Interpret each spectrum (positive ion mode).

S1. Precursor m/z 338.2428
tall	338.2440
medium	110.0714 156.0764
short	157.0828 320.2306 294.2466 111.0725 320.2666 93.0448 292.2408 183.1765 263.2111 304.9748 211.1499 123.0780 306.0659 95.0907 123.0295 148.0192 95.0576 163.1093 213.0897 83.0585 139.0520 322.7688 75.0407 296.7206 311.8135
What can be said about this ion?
[M+H]+ of C18H31N3O3; a weak lead is 2-(dodecanoylamino)-3-(1H-imidazol-5-yl)propanoic acid, CCCCCCCCCCCC(=O)NC(Cc1cnc[nH]1)C(=O)O or something close to it. Elutes at 4.7 min.
Candidates for C18H31N3O3 [M+H]+, with the chance of each: 43% 2-(dodecanoylamino)-3-(1H-imidazol-5-yl)propanoic acid, CCCCCCCCCCCC(=O)NC(Cc1cnc[nH]1)C(=O)O; 9% His-C12:0, CCCCCCCCCCCC(=O)NC(Cc1ncc[nH]1)C(=O)O; 48% something else

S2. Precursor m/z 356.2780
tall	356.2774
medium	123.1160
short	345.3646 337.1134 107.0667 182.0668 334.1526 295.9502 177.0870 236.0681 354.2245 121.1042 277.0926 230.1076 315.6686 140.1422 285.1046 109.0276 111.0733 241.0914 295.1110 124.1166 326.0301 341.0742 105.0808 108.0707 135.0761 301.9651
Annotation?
Tentative composition C20H38NO4+. Elutes at 4.3 min.

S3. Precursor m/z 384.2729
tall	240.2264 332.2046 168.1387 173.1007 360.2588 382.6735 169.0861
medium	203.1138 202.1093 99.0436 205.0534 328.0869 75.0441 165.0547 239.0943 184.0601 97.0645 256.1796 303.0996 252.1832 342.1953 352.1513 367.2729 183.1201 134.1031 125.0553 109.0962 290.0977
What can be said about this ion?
Peaks explained: 169.0861 C9H13O3+, 168.1387 C10H18NO+, 99.0436 C5H7O2+, 75.0441 C3H7O2+. Tentative composition C21H38NO5+. Much of the strong signal is not assigned to this ion. Elutes at 4.7 min.

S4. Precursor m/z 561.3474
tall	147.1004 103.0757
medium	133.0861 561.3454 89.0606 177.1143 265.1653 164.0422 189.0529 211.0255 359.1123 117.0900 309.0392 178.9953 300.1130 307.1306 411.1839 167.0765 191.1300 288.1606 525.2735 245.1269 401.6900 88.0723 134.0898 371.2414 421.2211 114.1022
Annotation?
Likely formula C25H52O13 ([M+H]+, ion C25H53O13+). Much of the strong signal is not assigned to this ion. Elutes at 4.3 min.

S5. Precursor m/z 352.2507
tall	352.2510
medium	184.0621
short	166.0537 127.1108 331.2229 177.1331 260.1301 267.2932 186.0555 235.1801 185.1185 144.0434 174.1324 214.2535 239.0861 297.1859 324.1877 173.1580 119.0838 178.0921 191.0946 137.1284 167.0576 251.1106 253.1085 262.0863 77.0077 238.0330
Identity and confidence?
Tentative composition C17H38NO4S+. Elutes at 4.9 min.

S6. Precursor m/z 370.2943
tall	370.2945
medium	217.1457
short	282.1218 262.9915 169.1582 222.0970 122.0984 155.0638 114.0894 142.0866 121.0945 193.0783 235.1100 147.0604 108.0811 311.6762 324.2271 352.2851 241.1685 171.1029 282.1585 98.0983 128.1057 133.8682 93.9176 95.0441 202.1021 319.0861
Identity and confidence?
Losses from the precursor: H2O to 352.2851. Tentative composition C21H40NO4+. Elutes at 4.3 min.

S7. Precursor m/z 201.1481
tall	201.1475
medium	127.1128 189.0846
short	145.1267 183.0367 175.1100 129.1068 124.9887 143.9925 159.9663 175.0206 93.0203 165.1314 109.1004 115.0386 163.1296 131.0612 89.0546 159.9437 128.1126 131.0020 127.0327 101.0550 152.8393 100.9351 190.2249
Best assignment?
Tentative composition C11H21O3+. Elutes at 4.4 min.

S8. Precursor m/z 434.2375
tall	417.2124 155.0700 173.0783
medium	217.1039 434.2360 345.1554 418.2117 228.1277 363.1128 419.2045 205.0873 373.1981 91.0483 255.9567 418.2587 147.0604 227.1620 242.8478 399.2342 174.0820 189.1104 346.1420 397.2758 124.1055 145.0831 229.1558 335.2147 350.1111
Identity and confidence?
Losses from the precursor: NH3 to 417.2124. Formula candidates: C19H37N3O6P+, score 0.17. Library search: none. Elutes at 4.7 min.

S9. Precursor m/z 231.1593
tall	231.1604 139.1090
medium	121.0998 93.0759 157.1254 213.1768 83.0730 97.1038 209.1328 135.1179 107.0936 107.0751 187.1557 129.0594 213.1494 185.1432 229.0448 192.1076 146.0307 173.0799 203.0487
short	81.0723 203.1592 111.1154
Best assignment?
Losses from the precursor: H2O to 213.1494. Fragments with one fitting formula: 111.1154 C8H15+. No formula scored well. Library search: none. Elutes at 4.8 min.

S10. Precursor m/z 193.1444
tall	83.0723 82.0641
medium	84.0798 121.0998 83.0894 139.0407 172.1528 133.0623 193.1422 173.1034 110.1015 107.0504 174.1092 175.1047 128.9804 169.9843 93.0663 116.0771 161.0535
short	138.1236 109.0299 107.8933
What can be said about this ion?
Fragments with one fitting formula: 84.0798 C5H10N+. Formula candidates: C10H17N4+, score 0.10. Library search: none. Elutes at 4.8 min.

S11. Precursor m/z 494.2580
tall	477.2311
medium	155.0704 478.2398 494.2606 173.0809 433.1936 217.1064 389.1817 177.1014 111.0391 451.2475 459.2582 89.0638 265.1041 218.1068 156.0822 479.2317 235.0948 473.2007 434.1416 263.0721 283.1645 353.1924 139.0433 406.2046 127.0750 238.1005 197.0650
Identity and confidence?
Losses from the precursor: NH3 to 477.2311. Fragments with one fitting formula: 155.0704 C8H11O3+. No formula scored well. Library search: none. Elutes at 4.3 min.

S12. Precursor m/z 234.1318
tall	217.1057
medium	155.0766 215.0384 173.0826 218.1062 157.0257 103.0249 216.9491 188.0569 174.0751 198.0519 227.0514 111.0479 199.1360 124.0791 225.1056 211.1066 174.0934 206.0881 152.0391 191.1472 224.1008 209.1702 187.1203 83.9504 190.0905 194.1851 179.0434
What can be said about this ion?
Losses from the precursor: NH3 to 217.1057. Tentative composition C10H20NO5+. This spectrum alone may not be enough to confirm it. Much of the strong signal is not assigned to this ion. Elutes at 4.1 min.

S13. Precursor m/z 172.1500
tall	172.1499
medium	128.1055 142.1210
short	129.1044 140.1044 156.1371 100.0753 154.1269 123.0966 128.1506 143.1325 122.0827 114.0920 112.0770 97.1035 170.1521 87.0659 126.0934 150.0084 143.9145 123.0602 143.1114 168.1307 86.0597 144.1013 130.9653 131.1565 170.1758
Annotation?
No formula scored well. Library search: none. Elutes at 4.8 min.

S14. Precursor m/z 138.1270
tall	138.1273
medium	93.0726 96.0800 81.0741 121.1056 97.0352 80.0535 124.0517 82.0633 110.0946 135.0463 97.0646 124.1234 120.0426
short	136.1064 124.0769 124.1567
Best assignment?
Losses from the precursor: C3H6 to 96.0800. Likely formula C9H15N ([M+H]+, ion C9H16N+). Much of the strong signal is not assigned to this ion. Elutes at 4.8 min.

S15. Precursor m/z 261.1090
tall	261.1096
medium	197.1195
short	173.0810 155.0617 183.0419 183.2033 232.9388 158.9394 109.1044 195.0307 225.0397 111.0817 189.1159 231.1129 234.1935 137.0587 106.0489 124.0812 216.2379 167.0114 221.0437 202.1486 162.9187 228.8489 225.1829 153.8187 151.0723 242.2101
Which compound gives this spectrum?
Tentative composition C13H18NaO4+. Another ion of the same compound would help confirm this. Elutes at 4.3 min.

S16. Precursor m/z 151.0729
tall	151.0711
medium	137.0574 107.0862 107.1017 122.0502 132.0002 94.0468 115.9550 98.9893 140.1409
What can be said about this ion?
Tentative composition C7H12NaO2+. This scan alone may not settle the call. Elutes at 4.1 min.

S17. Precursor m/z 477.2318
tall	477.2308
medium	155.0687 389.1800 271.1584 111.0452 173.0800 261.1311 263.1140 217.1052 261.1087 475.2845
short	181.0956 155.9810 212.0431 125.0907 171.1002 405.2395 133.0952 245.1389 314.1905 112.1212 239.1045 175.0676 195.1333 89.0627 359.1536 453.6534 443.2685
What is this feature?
No formula scored well. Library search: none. Elutes at 4.3 min.

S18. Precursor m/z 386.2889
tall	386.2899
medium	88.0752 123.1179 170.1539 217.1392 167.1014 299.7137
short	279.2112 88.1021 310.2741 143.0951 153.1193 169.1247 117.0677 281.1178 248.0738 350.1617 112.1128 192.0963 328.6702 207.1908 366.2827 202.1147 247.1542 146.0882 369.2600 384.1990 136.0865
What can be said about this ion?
Peaks explained: 310.2741 C19H36NO2+, 170.1539 C10H20NO+, 112.1128 C7H14N+, 88.0752 C4H10NO+. Tentative composition C21H40NO5+. Elutes at 4.6 min.

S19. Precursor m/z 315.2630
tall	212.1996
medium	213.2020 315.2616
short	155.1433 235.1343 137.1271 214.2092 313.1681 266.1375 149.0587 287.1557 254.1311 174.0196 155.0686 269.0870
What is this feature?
Fragments with one fitting formula: 155.1433 C10H19O+. Formula candidates: C17H35N2O3+, score 0.33. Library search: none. Elutes at 4.1 min.

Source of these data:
Organism or sample type: Homo sapiens
MS platform: maXis
Study design: Forensic study of skin chemistry from swabs of volunteers' hands (fingers and palm) and of their personal objects such as phones, keys and wallets. Samples come from many healthy volunteers, analysed by LC-MS/MS.
Preparation in this study: Moist swabs (50% ethanol) extracted in ethanol-water 1:1; reverse phase C18 LC, positive electrospray on a maXis Impact HD QTOF; amitriptyline as internal standard.
This injection: material: skin swab, pinky finger; method: C18 reverse phase, ESI positive, maXis Impact HD; clinical group: healthy; extract: ethanol-water (1:1)
Data set: Forensic study, swabs of hands and objects, 80 volunteers.
Keywords: Forensic, Objects, Human habitat, Hands, Skin, Swab
